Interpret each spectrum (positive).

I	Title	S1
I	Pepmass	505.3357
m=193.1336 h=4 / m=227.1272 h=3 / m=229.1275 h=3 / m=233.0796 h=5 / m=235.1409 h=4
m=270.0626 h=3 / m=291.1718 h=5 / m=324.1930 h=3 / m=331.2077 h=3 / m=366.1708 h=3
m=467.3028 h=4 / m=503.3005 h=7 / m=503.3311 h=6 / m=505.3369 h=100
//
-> Best ion formula, uncertain: C24H50NaO9+. This ion alone may not settle the call. Observed at 214 s.

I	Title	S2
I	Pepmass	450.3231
m=147.1148 h=9 = C11H15+ / m=158.0951 h=76 = C11H12N+ / m=166.0854 h=9 = C9H12NO2+ / m=294.1416 h=10 / m=323.1754 h=79
m=324.1758 h=9 / m=325.1885 h=7 / m=331.1986 h=11 / m=339.2731 h=11 / m=340.2728 h=7
m=414.3025 h=100 = C26H40NO3+ (2 H2O lost) / m=415.3048 h=42 / m=416.3153 h=7 / m=432.3128 h=17 = C26H42NO4+ (H2O lost)
//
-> Tentatively Glycoursodeoxycholic acid, CC(CCC(=O)NCC(=O)O)C1CCC2C3C(O)CC4CC(O)CCC4(C)C3CCC12C or a related isomer (C26H43NO5, [M+H]+). Class: Steroids and steroid derivatives. Observed at 223 s.
Possible structures for C26H43NO5 [M+H]+ (probability): glycodeoxycholic acid, CC(CCC(=O)NCC(=O)O)C1CCC2C3CCC4CC(O)CCC4(C)C3CC(O)C12C (26%) | Glycohyodeoxycholic acid, CC(CCC(=O)NCC(=O)O)C1CCC2C3CC(O)C4CC(O)CCC4(C)C3CCC12C (7%) | Glycoursodeoxycholic acid, CC(CCC(=O)NCC(=O)O)C1CCC2C3C(O)CC4CC(O)CCC4(C)C3CCC12C (4%) | not listed (63%)

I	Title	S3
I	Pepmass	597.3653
m=180.1021 h=100 = C10H14NO2+ / m=181.1072 h=6 / m=303.1717 h=7 / m=304.1697 h=4 / m=305.1874 h=84
m=306.1892 h=7 / m=470.2380 h=2 / m=541.3570 h=3 / m=595.2714 h=3 / m=595.3511 h=9
m=597.3681 h=28 = precursor
//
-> Likely Stercobilinogen, CCC1C(=O)NC(Cc2[nH]c(Cc3[nH]c(CC4NC(=O)C(C)C4CC)c(C)c3CCC(=O)O)c(CCC(=O)O)c2C)C1C (C33H48N4O6, [M+H]+). Class: Tetrapyrroles and derivatives. Observed at 229 s.
Possible structures for C33H48N4O6 [M+H]+ (probability): Stercobilinogen, CCC1C(=O)NC(Cc2[nH]c(Cc3[nH]c(CC4NC(=O)C(C)C4CC)c(C)c3CCC(=O)O)c(CCC(=O)O)c2C)C1C (71%) | not listed (29%)

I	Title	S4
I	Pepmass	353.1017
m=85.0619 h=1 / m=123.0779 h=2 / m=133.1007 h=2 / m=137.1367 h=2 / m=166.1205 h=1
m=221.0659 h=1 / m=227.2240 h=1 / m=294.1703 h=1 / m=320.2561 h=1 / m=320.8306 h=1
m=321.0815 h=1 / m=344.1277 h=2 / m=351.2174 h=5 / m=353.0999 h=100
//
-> Best ion formula, uncertain: C18H18NaO6+. This ion alone may not settle the call. Observed at 222 s.

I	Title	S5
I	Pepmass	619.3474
m=180.1019 h=16 = C10H14NO2+ / m=202.0834 h=29 / m=305.1852 h=7 / m=313.1548 h=6 / m=315.1681 h=81
m=316.1714 h=19 / m=327.1676 h=27 / m=393.9745 h=6 / m=475.9923 h=7 / m=477.9881 h=9
m=540.0069 h=30 / m=558.0158 h=10 / m=617.3297 h=14 / m=619.3451 h=100 = precursor
//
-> Tentatively Stercobilinogen, CCC1C(=O)NC(Cc2[nH]c(Cc3[nH]c(CC4NC(=O)C(C)C4CC)c(C)c3CCC(=O)O)c(CCC(=O)O)c2C)C1C (C33H48N4O6, [M+Na]+). Observed at 227 s.
Possible structures for C33H48N4O6 [M+Na]+ (probability): Stercobilinogen, CCC1C(=O)NC(Cc2[nH]c(Cc3[nH]c(CC4NC(=O)C(C)C4CC)c(C)c3CCC(=O)O)c(CCC(=O)O)c2C)C1C (69%) | not listed (31%)

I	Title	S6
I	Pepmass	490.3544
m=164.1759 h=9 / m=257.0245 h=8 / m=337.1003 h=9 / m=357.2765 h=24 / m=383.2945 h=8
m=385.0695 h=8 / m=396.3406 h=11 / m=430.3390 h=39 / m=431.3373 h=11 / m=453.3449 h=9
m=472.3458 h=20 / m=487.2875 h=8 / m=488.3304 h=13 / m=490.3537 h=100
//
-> Best ion formula, uncertain: C29H48NO5+. This scan alone may not settle the call. Observed at 216 s.

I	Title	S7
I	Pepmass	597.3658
m=180.1018 h=100 = C10H14NO2+ / m=181.1055 h=12 / m=303.1697 h=9 / m=304.1735 h=2 / m=305.1869 h=74
m=306.1906 h=17 / m=595.3462 h=5 / m=597.3642 h=23 = precursor
//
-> Likely Stercobilinogen, CCC1C(=O)NC(Cc2[nH]c(Cc3[nH]c(CC4NC(=O)C(C)C4CC)c(C)c3CCC(=O)O)c(CCC(=O)O)c2C)C1C (C33H48N4O6, [M+H]+). Observed at 228 s.
Possible structures for C33H48N4O6 [M+H]+ (probability): Stercobilinogen, CCC1C(=O)NC(Cc2[nH]c(Cc3[nH]c(CC4NC(=O)C(C)C4CC)c(C)c3CCC(=O)O)c(CCC(=O)O)c2C)C1C (72%) | not listed (28%)

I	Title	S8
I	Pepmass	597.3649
m=180.1017 h=100 = C10H14NO2+ / m=181.1048 h=11 / m=303.1710 h=9 / m=304.1728 h=2 / m=305.1871 h=75
m=306.1901 h=14 / m=595.3459 h=3 / m=597.3638 h=23 = precursor
//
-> Likely Stercobilinogen, CCC1C(=O)NC(Cc2[nH]c(Cc3[nH]c(CC4NC(=O)C(C)C4CC)c(C)c3CCC(=O)O)c(CCC(=O)O)c2C)C1C (C33H48N4O6, [M+H]+). Class: Tetrapyrroles and derivatives. Observed at 227 s.
Possible structures for C33H48N4O6 [M+H]+ (probability): Stercobilinogen, CCC1C(=O)NC(Cc2[nH]c(Cc3[nH]c(CC4NC(=O)C(C)C4CC)c(C)c3CCC(=O)O)c(CCC(=O)O)c2C)C1C (72%) | not listed (28%)

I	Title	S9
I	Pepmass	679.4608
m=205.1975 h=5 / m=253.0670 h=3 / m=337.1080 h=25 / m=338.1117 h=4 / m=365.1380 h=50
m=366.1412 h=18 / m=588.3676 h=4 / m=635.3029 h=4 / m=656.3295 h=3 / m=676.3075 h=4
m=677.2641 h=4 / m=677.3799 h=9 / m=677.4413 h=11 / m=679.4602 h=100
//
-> Best ion formula, uncertain: C33H68NaO12+. This ion alone may not settle the call. Observed at 246 s.

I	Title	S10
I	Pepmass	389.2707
m=145.1016 h=8 = C11H13+ / m=147.1151 h=9 = C11H15+ / m=213.1649 h=6 = C16H21+ (C8H16O4 lost) / m=307.2476 h=8 / m=309.2592 h=7 = C23H33+ (CH4O4 lost)
m=325.2539 h=68 = C23H33O+ (CH2O2 + H2O lost) / m=326.2558 h=12 / m=335.2330 h=7 = C24H31O+ (3 H2O lost) / m=353.2498 h=22 / m=354.2518 h=8
m=355.2622 h=18 / m=371.2579 h=100 = C24H35O3+ (H2O lost) / m=372.2611 h=21 / m=373.2713 h=13
//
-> Tentatively 3,12-Diketocholanic acid, CC(CCC(=O)O)C1CCC2C3CCC4CC(=O)CCC4(C)C3CC(=O)C12C or a related isomer (C24H36O4, [M+H]+). Observed at 239 s.
Possible structures for C24H36O4 [M+H]+ (probability): 3,12-Diketocholanic acid, CC(CCC(=O)O)C1CCC2C3CCC4CC(=O)CCC4(C)C3CC(=O)C12C (32%) | 7,12-Dioxo-5beta-cholan-24-oic acid, CC(CCC(=O)O)C1CCC2C3C(=O)CC4CCCCC4(C)C3CC(=O)C12C (5%) | not listed (63%)

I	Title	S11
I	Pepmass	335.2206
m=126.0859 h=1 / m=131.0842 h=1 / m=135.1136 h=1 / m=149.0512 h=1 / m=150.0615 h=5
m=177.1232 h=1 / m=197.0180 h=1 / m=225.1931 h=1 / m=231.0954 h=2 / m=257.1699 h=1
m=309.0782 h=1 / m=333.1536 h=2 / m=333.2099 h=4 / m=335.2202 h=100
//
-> Best ion formula, uncertain: C18H32NaO4+. This scan alone may not settle the call. Observed at 245 s.

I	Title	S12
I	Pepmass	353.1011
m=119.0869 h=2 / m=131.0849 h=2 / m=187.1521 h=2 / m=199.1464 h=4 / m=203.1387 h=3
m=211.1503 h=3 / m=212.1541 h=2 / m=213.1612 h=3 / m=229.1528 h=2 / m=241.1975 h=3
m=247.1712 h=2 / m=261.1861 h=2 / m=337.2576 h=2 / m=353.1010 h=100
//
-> Best ion formula, uncertain: C18H18NaO6+. This ion alone may not settle the call. Observed at 221 s.

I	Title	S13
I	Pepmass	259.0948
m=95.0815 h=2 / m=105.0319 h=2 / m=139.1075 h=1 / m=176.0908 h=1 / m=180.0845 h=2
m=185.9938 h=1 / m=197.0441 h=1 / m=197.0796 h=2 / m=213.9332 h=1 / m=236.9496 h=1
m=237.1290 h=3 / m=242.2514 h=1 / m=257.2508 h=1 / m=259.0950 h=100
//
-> Best ion formula, uncertain: C13H16NaO4+. This scan alone may not settle the call. Observed at 213 s.

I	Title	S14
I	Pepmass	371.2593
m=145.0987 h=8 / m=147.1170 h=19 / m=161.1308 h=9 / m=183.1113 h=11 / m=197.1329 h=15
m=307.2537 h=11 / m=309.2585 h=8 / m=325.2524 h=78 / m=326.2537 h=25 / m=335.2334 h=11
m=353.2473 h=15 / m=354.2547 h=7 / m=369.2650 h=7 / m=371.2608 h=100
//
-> Losses from the precursor: H2O to 353.2473, CH2O2 to 325.2524. Observed at 239 s.

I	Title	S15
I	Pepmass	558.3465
m=273.2110 h=11 / m=338.1665 h=13 / m=379.3070 h=17 / m=380.3103 h=15 / m=502.3025 h=15
m=504.3141 h=100 = C29H46NO4S+ (3 H2O lost) / m=505.3287 h=12 / m=521.2817 h=11 / m=522.3251 h=57 = C29H48NO5S+ (2 H2O lost) / m=540.3274 h=13 = C29H50NO6S+ (H2O lost)
m=555.2562 h=11 / m=555.3044 h=14 / m=556.2743 h=16 / m=558.3471 h=15 = precursor
//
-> Best ion formula, uncertain: C29H52NO7S+. The call may need more than this one scan. Observed at 213 s.
Possible structures for C29H51NO7S [M+H]+ (probability): CC(CCCC(C)C1CCC2C3C(O)CC4CC(O)CCC4(C)C3CC(O)C12C)C(=O)NCCS(=O)(=O)O (12%) | CC(CCCC(C)C1C(O)CC2C3C(O)CC4CC(O)CCC4(C)C3CCC21C)C(=O)NCCS(=O)(=O)O (in silico) (3%) | not listed (85%)

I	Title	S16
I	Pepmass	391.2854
m=135.1148 h=7 = C10H15+ / m=161.1322 h=11 = C12H17+ / m=215.1797 h=18 = C16H23+ (C8H16O4 lost) / m=245.1546 h=8 = C16H21O2+ (C8H18O2 lost) / m=309.2617 h=26
m=319.2430 h=8 = C24H31+ (H8O4 lost) / m=327.2693 h=58 = C23H35O+ (CH2O2 + H2O lost) / m=328.2689 h=15 / m=337.2532 h=26 = C24H33O+ (3 H2O lost) / m=355.2659 h=100
m=356.2697 h=30 / m=373.2738 h=90 = C24H37O3+ (H2O lost) / m=374.2808 h=20 / m=391.2856 h=22 = precursor
//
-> Tentatively 12-Ketolithocholic acid, CC(CCC(=O)O)C1CCC2C3CCC4CC(O)CCC4(C)C3CC(=O)C12C (C24H38O4, [M+H]+). Class: Steroids and steroid derivatives. Observed at 229 s.
Possible structures for C24H38O4 [M+H]+ (probability): 12-Ketolithocholic acid, CC(CCC(=O)O)C1CCC2C3CCC4CC(O)CCC4(C)C3CC(=O)C12C (57%) | CC(CCC(=O)O)C1CCC2C3CCC4CCCCC4(C)C3C(=O)C(O)C12C (7%) | 3beta-Hydroxy-11-oxo-5beta-cholan-24-oic Acid, CC(CCC(=O)O)C1CCC2C3CCC4CC(O)CCC4(C)C3C(=O)CC12C (4%) | 3a,7k-chenodeoxy-cholic-acid, CC(CCC(=O)O)C1CCC2C3C(=O)CC4CC(O)CCC4(C)C3CCC12C (4%) | 7beta-Hydroxy-12-oxo-5beta-cholan-24-oic Acid, CC(CCC(=O)O)C1CCC2C3C(O)CC4CCCCC4(C)C3CC(=O)C12C (4%) | not listed (24%)

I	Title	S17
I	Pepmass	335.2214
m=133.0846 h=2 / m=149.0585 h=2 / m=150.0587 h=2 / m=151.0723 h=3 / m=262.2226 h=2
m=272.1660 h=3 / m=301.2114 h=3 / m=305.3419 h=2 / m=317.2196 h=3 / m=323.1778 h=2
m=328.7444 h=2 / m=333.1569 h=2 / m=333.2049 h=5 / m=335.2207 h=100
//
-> Best ion formula, uncertain: C18H32NaO4+. This scan alone may not settle the call. Observed at 244 s.

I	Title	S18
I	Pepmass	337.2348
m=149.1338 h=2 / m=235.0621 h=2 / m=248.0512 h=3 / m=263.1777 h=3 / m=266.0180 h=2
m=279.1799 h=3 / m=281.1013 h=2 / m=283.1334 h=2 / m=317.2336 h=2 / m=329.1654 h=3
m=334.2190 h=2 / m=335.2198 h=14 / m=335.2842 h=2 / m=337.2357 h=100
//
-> Best ion formula, uncertain: C20H33O4+. This scan alone may not settle the call. Observed at 241 s.

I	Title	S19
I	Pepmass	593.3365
m=124.0706 h=5 / m=180.1018 h=70 = C10H14NO2+ / m=181.1031 h=9 / m=261.1130 h=4 / m=301.1522 h=4
m=303.1714 h=100 / m=304.1763 h=15 / m=305.1885 h=14 = C22H25O+ / m=306.1955 h=4 / m=353.1032 h=11 = C20H17O6+
m=468.2422 h=7 = C26H34N3O5+ (C7H11NO lost) / m=470.2605 h=7 = C26H36N3O5+ (C7H9NO lost) / m=591.3346 h=4 / m=593.3293 h=15 = precursor
//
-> Tentatively Urobilinogen, CCC1=C(C)C(Cc2[nH]c(Cc3[nH]c(CC4NC(=O)C(C)=C4CC)c(C)c3CCC(=O)O)c(CCC(=O)O)c2C)NC1=O (C33H44N4O6, [M+H]+). Class: Tetrapyrroles and derivatives. Observed at 224 s.
Possible structures for C33H44N4O6 [M+H]+ (probability): Urobilinogen, CCC1=C(C)C(Cc2[nH]c(Cc3[nH]c(CC4NC(=O)C(C)=C4CC)c(C)c3CCC(=O)O)c(CCC(=O)O)c2C)NC1=O (61%) | CCC1=C(C)C(Cc2[nH]c(Cc3[nH]c(CC4NC(=O)C(CC)=C4C)c(C)c3CCC(=O)O)c(CCC(=O)O)c2C)NC1=O (6%) | not listed (33%)

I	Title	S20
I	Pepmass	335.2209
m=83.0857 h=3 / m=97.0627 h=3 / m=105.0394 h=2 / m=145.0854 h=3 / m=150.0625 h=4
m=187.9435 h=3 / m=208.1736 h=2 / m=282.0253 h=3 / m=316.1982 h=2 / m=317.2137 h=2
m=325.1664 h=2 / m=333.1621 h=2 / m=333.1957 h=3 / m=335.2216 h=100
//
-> Best ion formula, uncertain: C20H31O4+. Observed at 246 s.

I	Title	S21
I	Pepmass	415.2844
m=135.1146 h=6 / m=147.1133 h=5 / m=159.1225 h=4 / m=203.1373 h=5 / m=249.1324 h=4
m=340.2646 h=5 / m=357.2783 h=44 / m=358.2836 h=10 / m=375.2898 h=9 = C24H39O3+ (HNaO lost) / m=381.3110 h=4
m=399.3301 h=5 / m=404.2182 h=5 / m=413.2642 h=15 / m=415.2825 h=100 = precursor
//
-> Ion C24H40NaO4+, likely [M+Na]+ of C24H40O4; structure open. Class: Steroids and steroid derivatives. This scan alone may not settle the call. Observed at 235 s.
Possible structures for C24H40O4 [M+Na]+ (probability): Deoxycholic acid, CC(CCC(=O)O)C1CCC2C3CCC4CC(O)CCC4(C)C3CC(O)C12C (8%) | ChenoDeoxyCholic acid, CC(CCC(=O)O)C1CCC2C3C(O)CC4CC(O)CCC4(C)C3CCC12C (3%) | not listed (89%)

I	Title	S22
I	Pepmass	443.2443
m=95.0471 h=4 = C6H7O+ / m=229.0898 h=4 / m=297.1480 h=3 = C19H21O3+ (C7H14O3 lost) / m=321.1881 h=3 / m=349.1861 h=3
m=361.2203 h=3 / m=365.1731 h=2 = C23H25O4+ (C3H10O2 lost) / m=379.2291 h=3 = C25H31O3+ (CH2O2 + H2O lost) / m=389.2125 h=14 = C26H29O3+ (3 H2O lost) / m=407.2237 h=22 = C26H31O4+ (2 H2O lost)
m=408.2283 h=7 / m=425.2323 h=10 = C26H33O5+ (H2O lost) / m=426.2422 h=4 / m=443.2435 h=100 = precursor
//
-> Ion C26H35O6+, likely [M+H]+ of C26H34O6; structure open. Observed at 219 s.

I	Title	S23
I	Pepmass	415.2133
m=119.0844 h=100 = C9H11+ / m=120.0798 h=5 / m=129.0538 h=5 = C6H9O3+ / m=135.0796 h=15 = C9H11O+ / m=136.0824 h=8
m=168.1009 h=5 / m=240.0042 h=5 / m=305.2112 h=5 / m=338.2235 h=5 / m=346.2347 h=5
m=355.2518 h=5 / m=367.0575 h=5 / m=413.2634 h=24 / m=415.2137 h=10 = precursor
//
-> Ion C24H31O6+, likely [M+H]+ of C24H30O6; structure open. This scan alone may not settle the call. Observed at 242 s.

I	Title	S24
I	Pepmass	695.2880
m=95.0504 h=6 = C6H7O+ / m=234.0244 h=9 / m=253.1232 h=6 = C17H17O2+ / m=253.1583 h=7 = C18H21O+ / m=316.1870 h=7
m=487.1560 h=7 / m=567.0484 h=7 / m=569.1987 h=7 / m=575.2479 h=15 / m=635.2646 h=26 = C30H44NaO13+ (C2H4O2 lost)
m=635.3653 h=7 / m=692.3245 h=7 / m=693.2151 h=7 / m=695.2901 h=100 = precursor
//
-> Best ion formula, uncertain: C32H48NaO15+. This scan alone may not settle the call. Observed at 230 s.

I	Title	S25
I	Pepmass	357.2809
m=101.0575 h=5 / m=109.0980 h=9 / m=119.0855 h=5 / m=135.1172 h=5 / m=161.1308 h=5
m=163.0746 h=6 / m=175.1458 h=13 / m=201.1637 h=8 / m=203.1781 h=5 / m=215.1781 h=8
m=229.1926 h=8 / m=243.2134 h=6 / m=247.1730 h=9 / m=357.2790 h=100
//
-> Best ion formula, uncertain: C24H37O2+. Observed at 216 s.

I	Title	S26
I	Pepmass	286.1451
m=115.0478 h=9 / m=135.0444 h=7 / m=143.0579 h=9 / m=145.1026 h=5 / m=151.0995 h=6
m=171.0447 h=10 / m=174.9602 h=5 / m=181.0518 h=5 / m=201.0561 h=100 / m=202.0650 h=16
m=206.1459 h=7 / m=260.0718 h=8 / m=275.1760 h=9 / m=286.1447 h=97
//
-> Ion C17H20NO3+, likely [M+H]+ of C17H19NO3; structure open. Observed at 233 s.

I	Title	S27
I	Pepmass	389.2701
m=145.1014 h=3 / m=147.1157 h=9 = C11H15+ / m=165.1261 h=3 / m=213.1626 h=3 / m=307.2440 h=6
m=325.2545 h=57 = C23H33O+ (CH2O2 + H2O lost) / m=326.2574 h=13 / m=335.2375 h=8 = C24H31O+ (3 H2O lost) / m=353.2483 h=20 = C24H33O2+ (2 H2O lost) / m=354.2522 h=4
m=371.2593 h=100 = C24H35O3+ (H2O lost) / m=372.2632 h=23 / m=373.2713 h=3 / m=389.2703 h=8 = precursor
//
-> Tentatively 3,12-Diketocholanic acid, CC(CCC(=O)O)C1CCC2C3CCC4CC(=O)CCC4(C)C3CC(=O)C12C or a related isomer (C24H36O4, [M+H]+). Class: Steroids and steroid derivatives. Observed at 239 s.
Possible structures for C24H36O4 [M+H]+ (probability): 3,12-Diketocholanic acid, CC(CCC(=O)O)C1CCC2C3CCC4CC(=O)CCC4(C)C3CC(=O)C12C (32%) | 7,12-Dioxo-5beta-cholan-24-oic acid, CC(CCC(=O)O)C1CCC2C3C(=O)CC4CCCCC4(C)C3CC(=O)C12C (5%) | not listed (63%)

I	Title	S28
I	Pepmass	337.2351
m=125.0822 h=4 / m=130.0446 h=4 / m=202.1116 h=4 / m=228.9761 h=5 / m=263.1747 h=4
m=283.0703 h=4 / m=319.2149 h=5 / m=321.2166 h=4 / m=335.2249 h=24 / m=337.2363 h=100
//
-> Best ion formula, uncertain: C20H33O4+. This scan alone may not settle the call. Observed at 242 s.

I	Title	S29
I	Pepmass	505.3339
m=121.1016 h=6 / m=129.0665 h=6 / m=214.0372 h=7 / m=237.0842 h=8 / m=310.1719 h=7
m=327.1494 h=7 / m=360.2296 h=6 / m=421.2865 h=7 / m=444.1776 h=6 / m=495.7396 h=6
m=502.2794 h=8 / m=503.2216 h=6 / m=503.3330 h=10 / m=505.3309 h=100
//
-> Best ion formula, uncertain: C24H50NaO9+. This ion alone may not settle the call. Observed at 215 s.

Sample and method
Organism: Homo sapiens
MS platform: maXis
Clinical group: healthy
Material: feces
Dataset: DrugMetabolism
